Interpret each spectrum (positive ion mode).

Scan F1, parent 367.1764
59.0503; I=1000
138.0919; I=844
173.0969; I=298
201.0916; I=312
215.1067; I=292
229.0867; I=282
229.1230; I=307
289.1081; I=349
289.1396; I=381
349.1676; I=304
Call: Ion C19H27O7+, likely [M+H]+ of C19H26O7; structure open. It comes off at 398 s.
Fragment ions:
349.1676: C19H25O6+ loss of H2O
289.1081: C16H17O5+ loss of C3H10O2
229.1230: C15H17O2+
215.1067: C14H15O2+
201.0916: C13H13O2+
173.0969: C12H13O+
59.0503: C3H7O+

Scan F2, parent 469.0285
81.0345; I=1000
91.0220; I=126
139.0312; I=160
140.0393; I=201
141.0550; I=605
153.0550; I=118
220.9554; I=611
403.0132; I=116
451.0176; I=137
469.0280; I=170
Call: Neutral losses: H2O to 451.0176. Small ions: 81.0345 C5H5O+. It comes off at 398 s.

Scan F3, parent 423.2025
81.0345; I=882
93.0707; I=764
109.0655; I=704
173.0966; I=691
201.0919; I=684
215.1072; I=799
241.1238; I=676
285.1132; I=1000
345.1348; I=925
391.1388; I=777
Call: Ion formula probably C22H31O8+. It comes off at 398 s.
Possible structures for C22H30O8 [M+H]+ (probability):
OCC1OC2C=CC3OC4C(CC3OC2CC=CC1O)OC1CC=CCOC1C4O: 33%
not listed: 67%
Fragment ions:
345.1348: C19H21O6+ loss of C3H10O2
241.1238: C16H17O2+
215.1072: C14H15O2+
201.0919: C13H13O2+
173.0966: C12H13O+
109.0655: C7H9O+
93.0707: C7H9+
81.0345: C5H5O+

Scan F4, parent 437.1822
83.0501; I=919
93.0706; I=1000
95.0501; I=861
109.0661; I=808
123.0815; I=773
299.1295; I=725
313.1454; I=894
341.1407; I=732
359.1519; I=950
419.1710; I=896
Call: Ion formula probably C22H29O9+. It comes off at 399 s.
Fragment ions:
419.1710: C22H27O8+ loss of H2O
359.1519: C20H23O6+ loss of C2H6O3
341.1407: C20H21O5+ loss of C2H8O4
313.1454: C19H21O4+
299.1295: C18H19O4+
109.0661: C7H9O+
95.0501: C6H7O+
93.0706: C7H9+
83.0501: C5H7O+

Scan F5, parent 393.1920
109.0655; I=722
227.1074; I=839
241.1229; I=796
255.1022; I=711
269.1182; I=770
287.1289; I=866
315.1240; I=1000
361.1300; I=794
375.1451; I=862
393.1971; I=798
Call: Ion C21H29O7+, likely [M+H]+ of C21H28O7; structure open. It comes off at 399 s.
Fragment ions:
393.1971: precursor
315.1240: C18H19O5+ loss of C3H10O2
287.1289: C17H19O4+
241.1229: C16H17O2+
227.1074: C15H15O2+
109.0655: C7H9O+

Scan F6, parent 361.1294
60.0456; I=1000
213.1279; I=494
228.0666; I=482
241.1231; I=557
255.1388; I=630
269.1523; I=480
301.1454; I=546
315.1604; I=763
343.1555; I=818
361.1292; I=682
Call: Ion formula probably C19H21O7+. The call may need more than this one scan. It comes off at 400 s.
Fragment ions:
361.1292: precursor
255.1388: C17H19O2+
241.1231: C16H17O2+
213.1279: C15H17O+

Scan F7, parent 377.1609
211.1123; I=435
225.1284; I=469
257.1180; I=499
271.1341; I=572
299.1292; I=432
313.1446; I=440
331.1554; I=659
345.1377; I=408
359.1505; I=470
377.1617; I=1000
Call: Ion C20H25O7+, likely [M+H]+ of C20H24O7; structure open. It comes off at 400 s.
Fragment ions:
377.1617: precursor
359.1505: C20H23O6+ loss of H2O
331.1554: C19H23O5+ loss of CH2O2
313.1446: C19H21O4+ loss of CH2O2 + H2O
299.1292: C18H19O4+ loss of C2H6O3
271.1341: C17H19O3+
257.1180: C16H17O3+
225.1284: C16H17O+
211.1123: C15H15O+

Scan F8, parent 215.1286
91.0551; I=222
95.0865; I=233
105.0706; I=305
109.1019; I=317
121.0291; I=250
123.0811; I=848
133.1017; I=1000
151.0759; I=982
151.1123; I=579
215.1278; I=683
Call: Ion C11H19O4+, likely [M+H]+ of C11H18O4; structure open. It comes off at 401 s.
Fragment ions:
215.1278: precursor
151.1123: C10H15O+ loss of CH2O2 + H2O
151.0759: C9H11O2+ loss of C2H8O2
109.1019: C8H13+
105.0706: C8H9+
95.0865: C7H11+
91.0551: C7H7+

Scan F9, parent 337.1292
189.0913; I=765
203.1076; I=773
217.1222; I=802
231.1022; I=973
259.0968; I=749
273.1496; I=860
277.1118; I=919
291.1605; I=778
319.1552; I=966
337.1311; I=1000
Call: Ion formula probably C17H21O7+. It comes off at 401 s.
Fragment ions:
337.1311: precursor
259.0968: C15H15O4+ loss of C2H6O3
231.1022: C14H15O3+
217.1222: C14H17O2+
203.1076: C13H15O2+
189.0913: C12H13O2+

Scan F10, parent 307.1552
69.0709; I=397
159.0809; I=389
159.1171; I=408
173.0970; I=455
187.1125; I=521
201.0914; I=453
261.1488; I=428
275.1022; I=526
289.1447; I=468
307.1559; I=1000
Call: Ion C17H23O5+, likely [M+H]+ of C17H22O5; structure open. It comes off at 404 s.
Fragment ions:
307.1559: precursor
289.1447: C17H21O4+ loss of H2O
261.1488: C16H21O3+ loss of CH2O2
201.0914: C13H13O2+
187.1125: C13H15O+
173.0970: C12H13O+
159.1171: C12H15+
159.0809: C11H11O+
69.0709: C5H9+

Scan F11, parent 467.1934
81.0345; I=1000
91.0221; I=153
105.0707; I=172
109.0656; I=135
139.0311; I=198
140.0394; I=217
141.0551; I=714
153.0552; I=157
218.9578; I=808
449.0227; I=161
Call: Ion C23H31O10+, likely [M+H]+ of C23H30O10; structure open. It comes off at 405 s.
Fragment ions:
153.0552: C8H9O3+
141.0551: C7H9O3+
109.0656: C7H9O+
105.0707: C8H9+
81.0345: C5H5O+

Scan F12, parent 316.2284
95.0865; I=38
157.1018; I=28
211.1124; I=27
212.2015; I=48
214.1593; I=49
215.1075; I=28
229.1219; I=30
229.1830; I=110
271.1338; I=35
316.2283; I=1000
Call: Ion formula probably C20H30NO2+. It comes off at 405 s.
Fragment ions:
316.2283: precursor
229.1830: C16H23N+•
229.1219: C15H17O2+ loss of C5H13N
215.1075: C14H15O2+
214.1593: C15H20N+
212.2015: C13H26NO+
157.1018: C12H13+
95.0865: C7H11+

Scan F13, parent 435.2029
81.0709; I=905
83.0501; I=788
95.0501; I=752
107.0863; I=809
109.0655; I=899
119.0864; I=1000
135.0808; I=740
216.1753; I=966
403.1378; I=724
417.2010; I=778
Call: Ion C23H31O8+, likely [M+H]+ of C23H30O8; structure open. It comes off at 406 s.
Fragment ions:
135.0808: C9H11O+
119.0864: C9H11+
109.0655: C7H9O+
107.0863: C8H11+
95.0501: C6H7O+
83.0501: C5H7O+
81.0709: C6H9+

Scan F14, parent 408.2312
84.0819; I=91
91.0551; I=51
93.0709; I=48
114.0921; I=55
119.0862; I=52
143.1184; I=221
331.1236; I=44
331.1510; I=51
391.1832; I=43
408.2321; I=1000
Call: Small ions: 119.0862 C9H11+, 93.0709 C7H9+, 91.0551 C7H7+, 84.0819 C5H10N+. Possible markers: 91.0551 (benzyl or tropylium), 84.0819 (lysine or pipecolate immonium). It comes off at 407 s.

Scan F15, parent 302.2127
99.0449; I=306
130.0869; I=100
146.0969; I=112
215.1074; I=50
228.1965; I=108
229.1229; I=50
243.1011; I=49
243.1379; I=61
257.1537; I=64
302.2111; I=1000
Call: Ion formula probably C19H28NO2+. It comes off at 410 s.
Fragment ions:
302.2111: precursor
257.1537: C17H21O2+ loss of C2H7N
243.1379: C16H19O2+ loss of C3H9N
229.1229: C15H17O2+ loss of C4H11N
215.1074: C14H15O2+ loss of C5H13N
146.0969: C10H12N+
130.0869: C6H12NO2+
99.0449: C5H7O2+

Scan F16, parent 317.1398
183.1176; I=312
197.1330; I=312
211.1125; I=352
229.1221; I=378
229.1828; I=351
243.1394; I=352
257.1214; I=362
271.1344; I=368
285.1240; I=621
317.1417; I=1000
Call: The ion is C18H21O5+. Possibly formed in the source. It comes off at 410 s.
Fragment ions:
317.1417: precursor
271.1344: C17H19O3+ loss of CH2O2
243.1394: C16H19O2+ loss of C2H2O3
229.1221: C15H17O2+ loss of C3H4O3
211.1125: C15H15O+
197.1330: C15H17+
183.1176: C14H15+

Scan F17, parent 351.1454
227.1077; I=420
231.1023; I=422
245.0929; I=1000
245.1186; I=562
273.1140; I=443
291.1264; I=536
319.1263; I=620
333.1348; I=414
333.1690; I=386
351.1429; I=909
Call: Ion C18H23O7+, likely [M+H]+ of C18H22O7; structure open. It comes off at 411 s.
Fragment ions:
351.1429: precursor
333.1348: C18H21O6+ loss of H2O
273.1140: C16H17O4+ loss of C2H6O3
245.1186: C15H17O3+
231.1023: C14H15O3+
227.1077: C15H15O2+

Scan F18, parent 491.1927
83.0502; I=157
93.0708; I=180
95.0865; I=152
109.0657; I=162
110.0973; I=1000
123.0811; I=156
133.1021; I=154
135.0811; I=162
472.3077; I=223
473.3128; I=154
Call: Small ions: 110.0973 C7H12N+, 109.0657 C7H9O+, 95.0865 C7H11+, 93.0708 C7H9+, 83.0502 C5H7O+. It comes off at 414 s.

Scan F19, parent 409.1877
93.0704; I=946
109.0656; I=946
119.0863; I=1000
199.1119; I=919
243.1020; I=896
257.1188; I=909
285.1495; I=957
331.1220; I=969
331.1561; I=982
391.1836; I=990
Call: Ion formula probably C21H29O8+. It comes off at 416 s.
Fragment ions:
331.1561: C19H23O5+ loss of C2H6O3
285.1495: C18H21O3+
257.1188: C16H17O3+
243.1020: C15H15O3+
199.1119: C14H15O+
119.0863: C9H11+
109.0656: C7H9O+
93.0704: C7H9+

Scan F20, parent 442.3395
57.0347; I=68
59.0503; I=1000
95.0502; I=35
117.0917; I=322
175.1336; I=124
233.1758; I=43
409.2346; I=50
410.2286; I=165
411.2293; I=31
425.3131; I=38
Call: [M+NH4]+ of C21H44O8; best candidate, uncertain: PPG (7), CC(O)COC(C)COC(C)COC(C)COC(C)COC(C)COC(C)CO. Class: Organooxygen compounds. It comes off at 418 s.
Possible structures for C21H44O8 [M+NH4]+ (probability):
PPG (7), CC(O)COC(C)COC(C)COC(C)COC(C)COC(C)COC(C)CO: 68%
CC(O)COCC(C)OCC(C)OCC(C)OCC(C)OCC(C)OCC(C)O: 5%
not listed: 27%
Fragment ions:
233.1758: C12H25O4+
175.1336: C9H19O3+
117.0917: C6H13O2+
59.0503: C3H7O+
57.0347: C3H5O+

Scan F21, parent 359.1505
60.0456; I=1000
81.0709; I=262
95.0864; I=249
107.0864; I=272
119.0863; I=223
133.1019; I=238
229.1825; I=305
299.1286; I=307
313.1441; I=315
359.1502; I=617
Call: Ion C20H23O6+, likely [M+H]+ of C20H22O6; structure open. It comes off at 418 s.
Possible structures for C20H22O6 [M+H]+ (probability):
Triptonide, CC(C)C12OC1C1OC13C1(C)CCC4=C(COC4=O)C1CC1OC13C2=O: 39%
Columbin, CC12CC(c3ccoc3)OC(=O)C1CCC1(C)C2C2C=CC1(O)C(=O)O2: 14%
not listed: 47%
Fragment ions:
359.1502: precursor
313.1441: C19H21O4+ loss of CH2O2
299.1286: C18H19O4+ loss of C2H4O2
119.0863: C9H11+
107.0864: C8H11+
95.0864: C7H11+
81.0709: C6H9+

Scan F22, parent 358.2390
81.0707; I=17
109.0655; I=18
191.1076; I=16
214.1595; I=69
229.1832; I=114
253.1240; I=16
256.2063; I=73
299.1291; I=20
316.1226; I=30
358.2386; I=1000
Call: Ion C22H32NO3+, likely [M+H]+ of C22H31NO3; structure open. It comes off at 421 s.
Fragment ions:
358.2386: precursor
256.2063: C18H26N+
229.1832: C16H23N+•
214.1595: C15H20N+
191.1076: C12H15O2+
109.0655: C7H9O+
81.0707: C6H9+

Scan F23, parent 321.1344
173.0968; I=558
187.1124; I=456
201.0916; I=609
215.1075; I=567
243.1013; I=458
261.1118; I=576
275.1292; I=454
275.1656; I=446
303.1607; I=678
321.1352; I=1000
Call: Ion C17H21O6+, likely [M+H]+ of C17H20O6; structure open. It comes off at 421 s.
Fragment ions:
321.1352: precursor
275.1292: C16H19O4+ loss of CH2O2
261.1118: C15H17O4+ loss of C2H4O2
243.1013: C15H15O3+ loss of C2H6O3
215.1075: C14H15O2+
201.0916: C13H13O2+
187.1124: C13H15O+
173.0968: C12H13O+

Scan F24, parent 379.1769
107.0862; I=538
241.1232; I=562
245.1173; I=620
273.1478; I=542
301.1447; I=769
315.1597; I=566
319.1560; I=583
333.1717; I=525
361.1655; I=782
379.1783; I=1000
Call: Ion C20H27O7+, likely [M+H]+ of C20H26O7; structure open. It comes off at 422 s.
Possible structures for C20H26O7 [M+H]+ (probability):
COC(=O)CC1OC(=O)C=C2C3(C)CCCC(C)(C(C)=O)C3C(O)C3OC213: 7%
Triptriolide, CC(C)C1(O)C(O)C2OC23C2(C)CCC4=C(COC4=O)C2CC2OC23C1O: 4%
not listed: 89%
Fragment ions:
379.1783: precursor
361.1655: C20H25O6+ loss of H2O
333.1717: C19H25O5+ loss of CH2O2
319.1560: C18H23O5+ loss of C2H4O2
315.1597: C19H23O4+ loss of CH2O2 + H2O
301.1447: C18H21O4+ loss of C2H6O3
245.1173: C15H17O3+
241.1232: C16H17O2+
107.0862: C8H11+

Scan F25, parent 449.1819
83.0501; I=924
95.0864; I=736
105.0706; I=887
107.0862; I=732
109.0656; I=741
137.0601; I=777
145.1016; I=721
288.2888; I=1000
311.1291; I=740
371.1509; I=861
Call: The ion is C23H29O9+. It comes off at 422 s.
Fragment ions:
371.1509: C21H23O6+ loss of C2H6O3
311.1291: C19H19O4+
145.1016: C11H13+
137.0601: C8H9O2+
109.0656: C7H9O+
107.0862: C8H11+
105.0706: C8H9+
95.0864: C7H11+
83.0501: C5H7O+

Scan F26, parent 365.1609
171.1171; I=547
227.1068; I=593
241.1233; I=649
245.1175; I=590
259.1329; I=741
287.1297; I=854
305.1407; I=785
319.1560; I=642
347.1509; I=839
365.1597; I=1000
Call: Ion C19H25O7+, likely [M+H]+ of C19H24O7; structure open. It comes off at 422 s.
Fragment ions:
365.1597: precursor
347.1509: C19H23O6+ loss of H2O
319.1560: C18H23O5+ loss of CH2O2
305.1407: C17H21O5+ loss of C2H4O2
287.1297: C17H19O4+ loss of C2H6O3
259.1329: C16H19O3+
245.1175: C15H17O3+
241.1233: C16H17O2+
227.1068: C15H15O2+
171.1171: C13H15+

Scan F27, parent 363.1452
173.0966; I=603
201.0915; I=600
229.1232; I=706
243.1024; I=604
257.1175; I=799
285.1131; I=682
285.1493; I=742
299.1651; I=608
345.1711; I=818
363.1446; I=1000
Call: Ion C19H23O7+, likely [M+H]+ of C19H22O7; structure open. It comes off at 423 s.
Possible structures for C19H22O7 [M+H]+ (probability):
Nagilactone C, CC(C)c1oc(=O)cc2c1C(O)C1OC(=O)C3(C)C(O)C4OC4C2(C)C13: 14%
CC1C(=O)OC2CC34C5OC(=O)C3(OC3OC(=O)C(C)C34C(C)C5C)C21: 4%
not listed: 82%
Fragment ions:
363.1446: precursor
285.1493: C18H21O3+ loss of CH2O4
285.1131: C17H17O4+ loss of C2H6O3
257.1175: C16H17O3+
243.1024: C15H15O3+
229.1232: C15H17O2+
201.0915: C13H13O2+
173.0966: C12H13O+

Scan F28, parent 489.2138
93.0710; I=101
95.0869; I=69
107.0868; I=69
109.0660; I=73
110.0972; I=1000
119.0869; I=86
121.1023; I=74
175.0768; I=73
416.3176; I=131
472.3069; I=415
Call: Ion formula probably C26H33O9+. The call may need more than this one scan. Much of the strong signal is not assigned to this ion. It comes off at 424 s.

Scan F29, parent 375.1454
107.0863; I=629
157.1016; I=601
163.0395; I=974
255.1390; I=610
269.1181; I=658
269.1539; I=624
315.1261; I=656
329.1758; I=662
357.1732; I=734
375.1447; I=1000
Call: Ion C20H23O7+, likely [M+H]+ of C20H22O7; structure open. It comes off at 425 s.
Possible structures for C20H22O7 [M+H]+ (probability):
Saudin, CC1C(=O)OC23CCC4(C)C(=O)OCC45OC(c4ccoc4)(CC1C25C)O3: 38%
not listed: 62%
Fragment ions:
375.1447: precursor
315.1261: C18H19O5+ loss of C2H4O2
269.1539: C18H21O2+
269.1181: C17H17O3+
255.1390: C17H19O2+
163.0395: C9H7O3+
157.1016: C12H13+
107.0863: C8H11+

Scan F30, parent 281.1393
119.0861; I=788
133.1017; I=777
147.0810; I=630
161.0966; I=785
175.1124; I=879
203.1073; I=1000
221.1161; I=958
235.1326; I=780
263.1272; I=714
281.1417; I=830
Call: Ion C15H21O5+, likely [M+H]+ of C15H20O5; structure open. A better scan would help confirm this. It comes off at 426 s.
Fragment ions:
281.1417: precursor
263.1272: C15H19O4+ loss of H2O
235.1326: C14H19O3+ loss of CH2O2
203.1073: C13H15O2+ loss of C2H6O3
175.1124: C12H15O+
161.0966: C11H13O+
147.0810: C10H11O+
119.0861: C9H11+

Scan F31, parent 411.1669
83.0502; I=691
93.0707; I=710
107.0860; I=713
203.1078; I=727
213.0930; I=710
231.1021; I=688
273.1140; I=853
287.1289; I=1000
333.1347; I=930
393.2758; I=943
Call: Ion C20H27O9+, likely [M+H]+ of C20H26O9; structure open. It comes off at 427 s.
Fragment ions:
333.1347: C18H21O6+ loss of C2H6O3
287.1289: C17H19O4+
273.1140: C16H17O4+
231.1021: C14H15O3+
213.0930: C14H13O2+
203.1078: C13H15O2+
107.0860: C8H11+
93.0707: C7H9+
83.0502: C5H7O+

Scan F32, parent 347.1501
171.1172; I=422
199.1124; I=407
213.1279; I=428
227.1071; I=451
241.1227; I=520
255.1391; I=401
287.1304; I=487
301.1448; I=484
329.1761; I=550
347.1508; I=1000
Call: The ion is C19H23O6+. It comes off at 431 s.
Fragment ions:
347.1508: precursor
301.1448: C18H21O4+ loss of CH2O2
287.1304: C17H19O4+ loss of C2H4O2
255.1391: C17H19O2+ loss of C2H4O4
241.1227: C16H17O2+
227.1071: C15H15O2+
213.1279: C15H17O+
199.1124: C14H15O+
171.1172: C13H15+

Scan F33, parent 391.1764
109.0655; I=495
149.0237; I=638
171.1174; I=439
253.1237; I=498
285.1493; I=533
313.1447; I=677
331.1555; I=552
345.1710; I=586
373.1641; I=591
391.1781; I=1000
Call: Ion C21H27O7+, likely [M+H]+ of C21H26O7; structure open. It comes off at 432 s.
Fragment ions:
391.1781: precursor
373.1641: C21H25O6+ loss of H2O
345.1710: C20H25O5+ loss of CH2O2
331.1555: C19H23O5+ loss of C2H4O2
313.1447: C19H21O4+ loss of C2H6O3
285.1493: C18H21O3+
253.1237: C17H17O2+
171.1174: C13H15+
149.0237: C8H5O3+
109.0655: C7H9O+

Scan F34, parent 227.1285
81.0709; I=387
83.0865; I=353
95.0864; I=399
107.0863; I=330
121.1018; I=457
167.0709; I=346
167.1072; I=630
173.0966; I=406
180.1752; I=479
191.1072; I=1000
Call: Ion C12H19O4+, likely [M+H]+ of C12H18O4; structure open. It comes off at 432 s.
Fragment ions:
191.1072: C12H15O2+ loss of 2 H2O
173.0966: C12H13O+ loss of 3 H2O
167.1072: C10H15O2+ loss of C2H4O2
167.0709: C9H11O3+ loss of C3H8O
107.0863: C8H11+
95.0864: C7H11+
83.0865: C6H11+
81.0709: C6H9+

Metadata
Listed for the study as a whole: Synechococcus, environmental samples
Acquired on: Q Exactive
Method: Pos mode, MS2
Data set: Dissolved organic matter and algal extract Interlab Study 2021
